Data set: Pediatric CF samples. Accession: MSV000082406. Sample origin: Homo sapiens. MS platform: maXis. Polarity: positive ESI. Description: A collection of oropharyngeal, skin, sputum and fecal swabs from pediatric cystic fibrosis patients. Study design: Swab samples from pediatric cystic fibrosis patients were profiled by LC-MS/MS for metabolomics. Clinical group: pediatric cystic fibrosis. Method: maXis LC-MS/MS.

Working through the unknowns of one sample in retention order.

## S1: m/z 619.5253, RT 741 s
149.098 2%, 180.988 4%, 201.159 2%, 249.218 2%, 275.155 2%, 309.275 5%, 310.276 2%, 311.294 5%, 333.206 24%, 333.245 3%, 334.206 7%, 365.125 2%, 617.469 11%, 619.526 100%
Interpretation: Tentative composition C39H71O5+. A better scan would help confirm this.

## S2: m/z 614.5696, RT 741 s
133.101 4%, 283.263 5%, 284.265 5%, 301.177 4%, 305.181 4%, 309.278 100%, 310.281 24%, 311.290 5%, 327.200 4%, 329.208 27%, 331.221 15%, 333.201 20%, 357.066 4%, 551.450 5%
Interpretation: Tentative composition C37H76NO5+.
Annotated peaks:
  309.278 C20H37O2+
  283.263 C18H35O2+
  133.101 C10H13+

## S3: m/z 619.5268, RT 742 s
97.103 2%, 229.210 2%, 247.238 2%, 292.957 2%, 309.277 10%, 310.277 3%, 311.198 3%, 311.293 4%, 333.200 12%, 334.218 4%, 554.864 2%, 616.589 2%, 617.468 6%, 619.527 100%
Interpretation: Tentative composition C39H71O5+. A better scan would help confirm this.

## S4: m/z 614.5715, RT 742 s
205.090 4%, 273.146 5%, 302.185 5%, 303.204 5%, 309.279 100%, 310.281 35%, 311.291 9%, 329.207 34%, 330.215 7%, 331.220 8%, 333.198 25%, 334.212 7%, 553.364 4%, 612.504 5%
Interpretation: Tentative composition C37H76NO5+.
Annotated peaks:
  309.279 C20H37O2+

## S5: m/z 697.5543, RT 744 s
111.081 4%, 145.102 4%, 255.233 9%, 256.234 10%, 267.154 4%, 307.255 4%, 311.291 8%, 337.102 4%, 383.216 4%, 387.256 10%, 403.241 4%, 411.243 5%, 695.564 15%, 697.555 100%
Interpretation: No confident match or formula.

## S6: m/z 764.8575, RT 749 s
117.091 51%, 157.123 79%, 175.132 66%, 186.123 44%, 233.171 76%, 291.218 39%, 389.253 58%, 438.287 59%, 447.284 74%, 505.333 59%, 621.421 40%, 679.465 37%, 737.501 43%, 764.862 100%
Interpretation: Fragments with one fitting formula: 157.123 C9H17O2+, 117.091 C6H13O2+.

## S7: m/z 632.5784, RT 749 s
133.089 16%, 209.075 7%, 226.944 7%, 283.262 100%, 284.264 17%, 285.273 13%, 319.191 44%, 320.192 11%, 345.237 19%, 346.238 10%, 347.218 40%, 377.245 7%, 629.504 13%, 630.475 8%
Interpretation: Ion formula C37H78NO6+; adduct and structure open. A better scan would help confirm this.

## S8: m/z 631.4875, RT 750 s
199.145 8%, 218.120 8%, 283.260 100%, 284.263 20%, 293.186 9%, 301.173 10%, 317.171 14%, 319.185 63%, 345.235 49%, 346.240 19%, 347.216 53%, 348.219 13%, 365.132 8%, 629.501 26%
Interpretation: Tentative composition C37H68NaO6+. This ion alone may not settle the call.

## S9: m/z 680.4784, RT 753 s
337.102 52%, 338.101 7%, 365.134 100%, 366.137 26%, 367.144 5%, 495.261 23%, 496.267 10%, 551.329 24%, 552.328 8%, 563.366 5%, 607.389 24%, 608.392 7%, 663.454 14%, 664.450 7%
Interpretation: Tentative composition C42H67NO4P+. A better scan would help confirm this.

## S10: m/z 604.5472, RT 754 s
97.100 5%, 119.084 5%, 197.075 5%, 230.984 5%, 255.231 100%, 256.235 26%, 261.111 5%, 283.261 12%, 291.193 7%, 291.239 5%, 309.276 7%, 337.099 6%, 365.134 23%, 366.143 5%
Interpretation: Tentative composition C35H74NO6+.
Possible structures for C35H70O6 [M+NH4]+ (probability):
  CCCCCCCCCCCCCOCCOCCOCCOCCOC(=O)CCCCCCCCCCCCC (in silico): 17%
  other: 83%
Annotated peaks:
  283.261 C18H35O2+
  255.231 C16H31O2+
  97.100 C7H13+

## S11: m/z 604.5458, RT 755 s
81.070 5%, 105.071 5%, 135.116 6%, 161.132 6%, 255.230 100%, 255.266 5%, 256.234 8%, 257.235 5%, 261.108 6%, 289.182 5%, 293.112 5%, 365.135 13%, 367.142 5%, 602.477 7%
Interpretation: Tentative composition C35H74NO6+.
Possible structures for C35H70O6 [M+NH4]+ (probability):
  CCCCCCCCCCCCCOCCOCCOCCOCCOC(=O)CCCCCCCCCCCCC (in silico): 17%
  other: 83%
Annotated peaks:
  255.230 C16H31O2+
  161.132 C12H17+
  135.116 C10H15+
  81.070 C6H9+

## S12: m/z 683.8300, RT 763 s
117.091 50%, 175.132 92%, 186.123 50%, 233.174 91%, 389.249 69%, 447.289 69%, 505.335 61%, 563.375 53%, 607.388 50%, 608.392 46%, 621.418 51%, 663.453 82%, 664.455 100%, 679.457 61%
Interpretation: Fragments with one fitting formula: 117.091 C6H13O2+.

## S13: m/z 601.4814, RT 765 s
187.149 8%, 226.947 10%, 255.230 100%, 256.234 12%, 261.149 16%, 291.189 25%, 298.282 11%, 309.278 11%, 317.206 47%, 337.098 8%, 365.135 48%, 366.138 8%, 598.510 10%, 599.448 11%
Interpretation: Tentative composition C38H65O5+. Some main peaks are unassigned, so the spectrum may be mixed.

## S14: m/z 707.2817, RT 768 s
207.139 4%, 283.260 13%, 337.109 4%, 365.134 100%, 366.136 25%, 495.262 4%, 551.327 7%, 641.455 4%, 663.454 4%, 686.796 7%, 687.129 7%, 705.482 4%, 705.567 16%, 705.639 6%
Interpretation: Tentative composition C40H44NaO10+. A better scan would help confirm this.
Annotated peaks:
  365.134 C20H22NaO5+
  337.109 C11H22NaO10+

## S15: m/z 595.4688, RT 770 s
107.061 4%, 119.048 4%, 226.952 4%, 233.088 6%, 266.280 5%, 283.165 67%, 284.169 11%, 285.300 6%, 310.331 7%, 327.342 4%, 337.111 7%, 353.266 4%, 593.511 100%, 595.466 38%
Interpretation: Tentative composition C39H63O4+. A better scan would help confirm this. Some main peaks are unassigned, so the spectrum may be mixed.

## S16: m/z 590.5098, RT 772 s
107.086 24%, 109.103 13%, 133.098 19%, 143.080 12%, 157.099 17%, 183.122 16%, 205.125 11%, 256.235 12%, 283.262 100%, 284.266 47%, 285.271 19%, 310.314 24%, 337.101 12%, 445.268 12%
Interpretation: Tentative composition C37H68NO4+. A better scan would help confirm this. Some main peaks are unassigned, so the spectrum may be mixed.

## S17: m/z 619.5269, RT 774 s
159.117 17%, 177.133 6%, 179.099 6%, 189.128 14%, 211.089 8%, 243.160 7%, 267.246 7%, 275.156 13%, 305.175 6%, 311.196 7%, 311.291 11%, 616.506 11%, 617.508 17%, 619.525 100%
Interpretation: Tentative composition C39H71O5+. A better scan would help confirm this.

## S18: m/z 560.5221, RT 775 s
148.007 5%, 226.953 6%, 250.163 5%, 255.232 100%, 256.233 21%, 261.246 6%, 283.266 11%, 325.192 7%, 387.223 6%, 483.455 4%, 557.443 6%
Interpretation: Ion C33H70NO5+, likely [M+NH4]+ of C33H66O5; structure open. A better scan would help confirm this.
Annotated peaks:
  255.232 C16H31O2+

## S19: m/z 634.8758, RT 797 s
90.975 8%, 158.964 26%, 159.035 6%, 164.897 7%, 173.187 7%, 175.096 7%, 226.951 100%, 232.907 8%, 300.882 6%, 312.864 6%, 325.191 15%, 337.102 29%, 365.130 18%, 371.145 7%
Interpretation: Likely inorganic or metal-containing ion. A better scan would help confirm this.

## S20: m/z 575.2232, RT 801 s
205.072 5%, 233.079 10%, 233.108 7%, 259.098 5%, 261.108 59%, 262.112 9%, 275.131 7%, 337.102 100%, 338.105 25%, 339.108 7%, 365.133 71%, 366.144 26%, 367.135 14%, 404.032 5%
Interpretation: Ion C31H36NaO9+, likely [M+Na]+ of C31H36O9; structure open.
Annotated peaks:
  365.133 C20H22NaO5+
  337.102 C18H18NaO5+
  261.108 C13H18NaO4+
  233.079 C13H13O4+

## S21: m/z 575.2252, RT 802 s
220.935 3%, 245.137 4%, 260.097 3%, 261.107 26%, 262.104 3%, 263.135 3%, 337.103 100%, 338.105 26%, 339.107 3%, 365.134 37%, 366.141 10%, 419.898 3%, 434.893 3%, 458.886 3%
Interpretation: Ion C31H36NaO9+, likely [M+Na]+ of C31H36O9; structure open.
Annotated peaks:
  365.134 C20H22NaO5+
  337.103 C18H18NaO5+

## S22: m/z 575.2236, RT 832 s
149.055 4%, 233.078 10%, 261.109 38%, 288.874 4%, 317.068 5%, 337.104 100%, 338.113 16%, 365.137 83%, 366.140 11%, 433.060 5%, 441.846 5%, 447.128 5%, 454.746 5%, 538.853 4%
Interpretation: Ion C31H36NaO9+, likely [M+Na]+ of C31H36O9; structure open.
Annotated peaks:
  365.137 C22H21O5+
  337.104 C18H18NaO5+
  261.109 C13H18NaO4+
  233.078 C11H14NaO4+

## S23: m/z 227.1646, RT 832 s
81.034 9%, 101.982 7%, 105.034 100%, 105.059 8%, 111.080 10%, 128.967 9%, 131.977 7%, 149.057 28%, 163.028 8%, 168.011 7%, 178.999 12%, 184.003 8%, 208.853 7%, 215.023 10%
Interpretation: Tentative composition C13H23O3+. A better scan would help confirm this.
Annotated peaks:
  111.080 C7H11O+
  105.034 C7H5O+
  81.034 C5H5O+

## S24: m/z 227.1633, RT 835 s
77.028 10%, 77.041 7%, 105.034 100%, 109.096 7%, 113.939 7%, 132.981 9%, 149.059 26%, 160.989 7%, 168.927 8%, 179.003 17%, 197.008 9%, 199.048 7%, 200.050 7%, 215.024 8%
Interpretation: Tentative composition C13H23O3+.
Annotated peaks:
  105.034 C7H5O+

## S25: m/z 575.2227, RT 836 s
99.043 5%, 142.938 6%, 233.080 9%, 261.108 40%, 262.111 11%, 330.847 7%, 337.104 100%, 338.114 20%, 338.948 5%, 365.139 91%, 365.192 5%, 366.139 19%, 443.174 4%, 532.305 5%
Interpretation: Ion C31H36NaO9+, likely [M+Na]+ of C31H36O9; structure open.
Annotated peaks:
  365.139 C22H21O5+
  338.114 C20H18O5+•
  337.104 C18H18NaO5+
  261.108 C13H18NaO4+
  233.080 C13H13O4+
  99.043 C5H7O2+

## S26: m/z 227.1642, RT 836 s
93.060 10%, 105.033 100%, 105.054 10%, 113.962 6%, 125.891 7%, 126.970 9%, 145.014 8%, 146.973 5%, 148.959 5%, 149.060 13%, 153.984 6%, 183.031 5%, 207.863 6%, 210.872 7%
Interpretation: Tentative composition C13H23O3+. A better scan would help confirm this.
Annotated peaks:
  105.054 C4H9O3+
  105.033 C7H5O+
